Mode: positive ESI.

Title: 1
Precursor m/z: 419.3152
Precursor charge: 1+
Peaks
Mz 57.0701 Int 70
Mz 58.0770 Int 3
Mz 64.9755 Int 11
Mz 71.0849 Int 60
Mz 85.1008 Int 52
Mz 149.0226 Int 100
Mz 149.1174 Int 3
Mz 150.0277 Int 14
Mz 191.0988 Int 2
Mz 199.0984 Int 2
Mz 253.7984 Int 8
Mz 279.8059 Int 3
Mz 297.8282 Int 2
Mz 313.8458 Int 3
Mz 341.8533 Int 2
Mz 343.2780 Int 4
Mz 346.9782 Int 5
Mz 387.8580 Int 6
Candidate ion formulas, none certain: C26H43O4+ 0.75. The first would be C26H42O4 as [M+H]+. Under C26H43O4+: peaks explained: 149.0226 C8H5O3+, 85.1008 C6H13+, 71.0849 C5H11+, 57.0701 C4H9+. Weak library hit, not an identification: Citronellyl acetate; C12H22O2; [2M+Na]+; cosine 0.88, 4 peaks.

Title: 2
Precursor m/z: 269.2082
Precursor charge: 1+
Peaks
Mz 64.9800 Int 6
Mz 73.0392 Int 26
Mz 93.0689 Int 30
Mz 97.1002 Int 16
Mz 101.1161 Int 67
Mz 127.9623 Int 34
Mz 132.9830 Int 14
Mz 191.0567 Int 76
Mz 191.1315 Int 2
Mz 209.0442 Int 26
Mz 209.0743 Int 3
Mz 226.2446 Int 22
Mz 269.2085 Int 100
Low-mass fragments fit 97.1002 C7H13+, 93.0689 C7H9+. Formula: undetermined. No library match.

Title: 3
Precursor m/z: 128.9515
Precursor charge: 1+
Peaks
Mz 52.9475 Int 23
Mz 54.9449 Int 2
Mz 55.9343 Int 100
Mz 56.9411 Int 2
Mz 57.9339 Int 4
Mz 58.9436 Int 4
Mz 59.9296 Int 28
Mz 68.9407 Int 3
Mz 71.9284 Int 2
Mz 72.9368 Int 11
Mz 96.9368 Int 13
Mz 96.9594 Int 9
Reads as inorganic or metal-containing ion.

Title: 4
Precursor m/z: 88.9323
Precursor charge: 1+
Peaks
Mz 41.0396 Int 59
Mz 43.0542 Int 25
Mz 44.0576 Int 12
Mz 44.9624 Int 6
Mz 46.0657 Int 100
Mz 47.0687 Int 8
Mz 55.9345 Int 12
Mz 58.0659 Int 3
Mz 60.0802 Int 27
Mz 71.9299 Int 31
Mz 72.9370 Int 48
Probably not a sample metabolite as such: iron adduct ion, FeHO2+.

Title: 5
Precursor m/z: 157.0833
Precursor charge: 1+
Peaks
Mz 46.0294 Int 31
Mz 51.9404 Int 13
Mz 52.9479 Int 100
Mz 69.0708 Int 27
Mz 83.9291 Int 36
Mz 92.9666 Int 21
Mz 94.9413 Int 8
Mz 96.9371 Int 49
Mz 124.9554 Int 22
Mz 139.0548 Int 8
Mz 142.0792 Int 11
Reads as inorganic or metal-containing ion.

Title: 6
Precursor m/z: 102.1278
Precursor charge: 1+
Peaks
Mz 41.0390 Int 6 <C3H5+>
Mz 43.0539 Int 2
Mz 44.0501 Int 9 <C2H6N+>
Mz 46.0298 Int 4
Mz 46.0655 Int 48 <C2H8N+>
Mz 57.0703 Int 7 <C4H9+>
Mz 58.0659 Int 100 <C3H8N+>
Mz 72.0815 Int 22 <C4H10N+>
Mz 74.0970 Int 61 <C4H12N+>
Mz 102.1279 Int 75 <precursor>
Likely Triethylamine, CCN(CC)CC (C6H15N, [M+H]+). Class: Organonitrogen compounds.
Chance of each structure for C6H15N [M+H]+: Triethylamine, CCN(CC)CC (80%) | none of these (20%)

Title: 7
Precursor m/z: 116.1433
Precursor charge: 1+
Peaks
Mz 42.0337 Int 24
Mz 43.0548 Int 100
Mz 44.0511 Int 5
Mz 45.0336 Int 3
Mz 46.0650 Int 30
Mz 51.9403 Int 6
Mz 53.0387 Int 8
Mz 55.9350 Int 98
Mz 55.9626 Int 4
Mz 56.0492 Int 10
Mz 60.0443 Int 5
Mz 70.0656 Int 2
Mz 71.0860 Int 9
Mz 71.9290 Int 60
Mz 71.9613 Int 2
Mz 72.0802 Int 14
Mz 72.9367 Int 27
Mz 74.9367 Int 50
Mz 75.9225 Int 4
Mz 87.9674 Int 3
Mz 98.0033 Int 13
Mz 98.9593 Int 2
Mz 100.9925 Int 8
Ion C7H18N+, likely [M+H]+ of C7H17N; structure open. Some main peaks are unassigned, so the spectrum may be mixed.

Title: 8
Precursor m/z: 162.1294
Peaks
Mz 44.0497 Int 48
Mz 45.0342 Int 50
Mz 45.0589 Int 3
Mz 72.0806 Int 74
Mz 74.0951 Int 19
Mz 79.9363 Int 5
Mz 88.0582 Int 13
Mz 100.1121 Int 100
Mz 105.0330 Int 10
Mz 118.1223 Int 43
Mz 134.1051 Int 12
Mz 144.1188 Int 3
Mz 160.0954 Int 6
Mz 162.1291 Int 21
Low-mass fragments fit 100.1121 C6H14N+, 72.0806 C4H10N+, 44.0497 C2H6N+. Formula: undetermined. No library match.

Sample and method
Sample origin: Homo sapiens
MS platform: 6545 Q-TOF LC/MS
Study: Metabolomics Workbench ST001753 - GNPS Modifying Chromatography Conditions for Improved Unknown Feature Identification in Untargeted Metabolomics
Tags: GNPS
Repository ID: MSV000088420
